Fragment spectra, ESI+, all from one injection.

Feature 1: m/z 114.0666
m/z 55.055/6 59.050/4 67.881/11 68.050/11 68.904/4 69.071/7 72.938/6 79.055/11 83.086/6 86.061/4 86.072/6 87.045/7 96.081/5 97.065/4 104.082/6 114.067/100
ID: Composition C4H8N3O+; not identified further. Observed at 440 s.

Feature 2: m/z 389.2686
m/z 67.055/18 [C5H7+] 79.055/15 [C6H7+] 81.071/40 [C6H9+] 93.071/22 [C7H9+] 95.086/29 [C7H11+] 105.070/24 [C8H9+] 107.086/28 [C8H11+] 119.086/16 [C9H11+] 131.086/16 [C10H11+] 145.101/18 [C11H13+] 147.117/18 [C11H15+] 157.101/15 [C12H13+] 159.117/19 [C12H15+] 183.117/14 [C14H15+] 335.236/18 353.247/61 371.258/60 389.269/100 [precursor]
ID: Composition C24H37O4+; not identified further. Likely class: Steroids and steroid derivatives. Observed at 438 s.

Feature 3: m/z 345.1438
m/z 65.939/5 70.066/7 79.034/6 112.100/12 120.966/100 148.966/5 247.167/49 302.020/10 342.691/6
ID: C14H27NaO6P+; most likely C14H27O6P as [M+Na]+. No structure assigned. Some main peaks are unassigned, so the spectrum may be mixed. Observed at 438 s.

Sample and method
Organism: Mus musculus domesticus
MS platform: Q Exactive
Material: serum
Data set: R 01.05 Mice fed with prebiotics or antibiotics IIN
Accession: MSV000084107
